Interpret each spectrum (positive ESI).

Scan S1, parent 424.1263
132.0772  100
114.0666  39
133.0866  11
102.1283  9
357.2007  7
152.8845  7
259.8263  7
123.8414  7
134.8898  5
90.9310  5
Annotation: Ranked ion formulas (unconfirmed): C20H18N5O6+ (60% of fragment height). Low-mass fragments fit 133.0866 C6H13O3+, 114.0666 C4H8N3O+, 102.1283 C6H16N+. tR 144 s.

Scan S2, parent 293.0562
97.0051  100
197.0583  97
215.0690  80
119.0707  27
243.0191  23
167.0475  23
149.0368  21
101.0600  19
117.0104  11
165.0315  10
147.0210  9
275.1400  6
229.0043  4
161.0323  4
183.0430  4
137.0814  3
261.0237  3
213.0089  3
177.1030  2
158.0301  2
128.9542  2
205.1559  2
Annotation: Low-mass fragments fit 101.0600 C5H9O2+. tR 147 s.

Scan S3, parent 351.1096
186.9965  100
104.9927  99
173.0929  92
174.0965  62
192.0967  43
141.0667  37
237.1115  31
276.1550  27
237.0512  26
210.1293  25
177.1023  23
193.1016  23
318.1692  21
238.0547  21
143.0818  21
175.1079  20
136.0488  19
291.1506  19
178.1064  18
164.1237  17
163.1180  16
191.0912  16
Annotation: Low-mass fragments fit 143.0818 C6H11N2O2+. tR 147 s.

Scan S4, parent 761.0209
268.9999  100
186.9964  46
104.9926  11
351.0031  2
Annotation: Probably not a sample metabolite as such: salt cluster ion, C18H27O18Na10+. tR 152 s.

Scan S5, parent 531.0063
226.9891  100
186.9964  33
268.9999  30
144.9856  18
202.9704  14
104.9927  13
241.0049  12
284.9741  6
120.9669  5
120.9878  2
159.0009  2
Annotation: Reads as inorganic or metal-containing ion. A better scan would help confirm this. tR 155 s.

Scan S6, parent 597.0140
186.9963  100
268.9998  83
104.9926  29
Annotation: Probably not a sample metabolite as such: salt cluster ion, C14H21O14Na8+. tR 160 s.

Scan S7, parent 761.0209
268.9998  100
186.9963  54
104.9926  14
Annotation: Probably not a sample metabolite as such: salt cluster ion, C18H27O18Na10+. tR 161 s.

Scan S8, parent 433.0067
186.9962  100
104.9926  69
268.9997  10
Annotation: Probably not a sample metabolite as such: salt cluster ion, C10H15O10Na6+. tR 168 s.

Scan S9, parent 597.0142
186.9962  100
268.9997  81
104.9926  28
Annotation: Probably not a sample metabolite as such: salt cluster ion, C14H21O14Na8+. tR 169 s.

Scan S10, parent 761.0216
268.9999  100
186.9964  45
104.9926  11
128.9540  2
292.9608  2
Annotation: Probably not a sample metabolite as such: salt cluster ion, C18H27O18Na10+. tR 170 s.

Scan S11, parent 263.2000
174.1497  100 "C9H20NO2+ (loss of C3H7NO2)"
263.1977  56 "C12H27N2O4+ precursor"
130.0870  32 "C6H12NO2+"
156.1391  7 "C9H18NO+"
104.9927  4
Annotation: Ion formula probably C12H27N2O4+. tR 175 s.
Candidates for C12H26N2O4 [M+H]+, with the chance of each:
  1,4,10,13-Tetraoxa-7,16-diazacyclooctadecane, C1COCCOCCNCCOCCOCCN1 (0.13)
  other (0.87)

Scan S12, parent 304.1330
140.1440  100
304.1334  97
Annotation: Ranked ion formulas (unconfirmed): C12H22N3O4S+ (92% of fragment height). Low-mass fragments fit 140.1440 C9H18N+. tR 181 s.

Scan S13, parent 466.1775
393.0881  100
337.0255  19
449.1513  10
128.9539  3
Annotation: Ranked ion formulas (unconfirmed): C23H29N3NaO4S+ (74% of fragment height). tR 185 s.

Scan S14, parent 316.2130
316.2133  100 "C16H30NO5+ precursor"
216.1242  27 "C10H18NO4+"
102.0917  22 "C5H12NO+"
176.0927  8 "C7H14NO4+"
123.1174  7 "C9H15+"
184.1704  2 "C11H22NO+"
159.0659  2 "C7H11O4+"
260.1505  1 "C12H22NO5+ (loss of C4H8)"
128.1076  1
115.0392  1
Annotation: [M+H]+ of C16H29NO5; best candidate, uncertain: COC(=O)CCC(=O)OCCN1C(C)(C)CC(O)CC1(C)C. tR 185 s.
Candidates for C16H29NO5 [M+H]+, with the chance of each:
  COC(=O)CCC(=O)OCCN1C(C)(C)CC(O)CC1(C)C (0.62)
  C=C(CC(=O)OC)OOCCN1C(C)(C)CC(O)CC1(C)C (0.07)
  COC(=O)CCC(=O)OCCN1C(C)(C)CCC(O)C1(C)C (0.05)
  other (0.26)

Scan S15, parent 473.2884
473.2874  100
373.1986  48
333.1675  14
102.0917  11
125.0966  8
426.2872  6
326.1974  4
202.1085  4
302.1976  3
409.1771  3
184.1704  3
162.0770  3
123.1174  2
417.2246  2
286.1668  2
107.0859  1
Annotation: Low-mass fragments fit 125.0966 C8H13O+, 123.1174 C9H15+, 102.0917 C5H12NO+. tR 190 s.

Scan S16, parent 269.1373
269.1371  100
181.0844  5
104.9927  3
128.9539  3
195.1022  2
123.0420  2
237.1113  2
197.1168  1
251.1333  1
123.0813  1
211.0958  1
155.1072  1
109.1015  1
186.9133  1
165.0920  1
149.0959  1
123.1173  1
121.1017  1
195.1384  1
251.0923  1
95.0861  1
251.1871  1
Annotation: Mass differences fit CH4O to 237.1113. Low-mass fragments fit 155.1072 C9H15O2+, 123.1173 C9H15+, 123.0813 C8H11O+, 121.1017 C9H13+, 109.1015 C8H13+, 95.0861 C7H11+. tR 191 s.

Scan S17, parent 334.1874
174.1497  100 "C9H20NO2+"
316.2014  74
99.0445  42 "C5H7O2+"
315.1956  36
140.1442  33
97.0648  31 "C6H9O+"
214.1428  27
131.0708  22 "C6H11O3+"
113.0605  21 "C6H9O2+"
115.0757  21 "C6H11O2+"
169.0878  17
191.0432  16
123.0810  12 "C8H11O+"
288.2028  12
157.0864  12 "C8H13O3+"
175.1522  12
128.9544  11
274.1841  11
123.8476  11
202.8029  11
133.8934  10
196.1310  10
Annotation: Ion formula probably C15H28NO7+. The call may need more than this one scan. tR 196 s.

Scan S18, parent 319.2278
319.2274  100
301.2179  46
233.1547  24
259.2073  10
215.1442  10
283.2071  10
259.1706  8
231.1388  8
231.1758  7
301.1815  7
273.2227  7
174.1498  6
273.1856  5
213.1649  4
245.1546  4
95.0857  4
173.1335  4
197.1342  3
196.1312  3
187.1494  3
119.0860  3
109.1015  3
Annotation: Ion C20H31O3+, likely [M+H]+ of C20H30O3; structure open. tR 197 s.

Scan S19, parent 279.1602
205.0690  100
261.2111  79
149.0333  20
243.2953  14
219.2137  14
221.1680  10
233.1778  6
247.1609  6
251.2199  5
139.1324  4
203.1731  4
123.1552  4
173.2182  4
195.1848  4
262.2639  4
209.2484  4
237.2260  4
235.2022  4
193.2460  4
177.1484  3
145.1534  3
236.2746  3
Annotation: Ion formula C16H23O4+; adduct and structure open. A better scan would help confirm this. Much of the strong signal is not assigned to this ion. tR 203 s.

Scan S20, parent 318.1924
196.1342  100 "C11H18NO2+"
99.0442  5 "C5H7O2+"
140.1441  4
Annotation: Ion formula C15H28NO6+; adduct and structure open. A better scan would help confirm this. tR 207 s.

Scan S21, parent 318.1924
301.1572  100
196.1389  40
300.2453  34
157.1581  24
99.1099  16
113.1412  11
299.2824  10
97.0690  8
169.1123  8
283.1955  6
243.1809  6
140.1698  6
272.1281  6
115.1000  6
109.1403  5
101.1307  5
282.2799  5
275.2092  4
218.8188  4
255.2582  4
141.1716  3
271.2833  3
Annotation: Ion formula probably C15H28NO6+. A better scan would help confirm this. tR 208 s.

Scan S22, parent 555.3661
423.3335  100 "C22H47O7+"
298.2121  69
341.2609  20
216.0897  15 "C12H12N2O2+•"
166.1391  4
298.8133  3
537.1910  3
495.3047  2
416.2484  2
Annotation: Ion C29H51N2O8+, likely [M+H]+ of C29H50N2O8; structure open. A better scan would help confirm this. tR 210 s.

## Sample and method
Organism or sample type: Homo sapiens
Instrument: LTQ Velos ETD
Preparation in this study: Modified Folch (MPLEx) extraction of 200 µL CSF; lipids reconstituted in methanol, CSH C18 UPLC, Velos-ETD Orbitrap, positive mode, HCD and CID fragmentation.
Run details: clinical group: reference population (no known metabolic disease); method: lipidomics LC-MS/MS positive mode; material: cerebrospinal fluid
Title: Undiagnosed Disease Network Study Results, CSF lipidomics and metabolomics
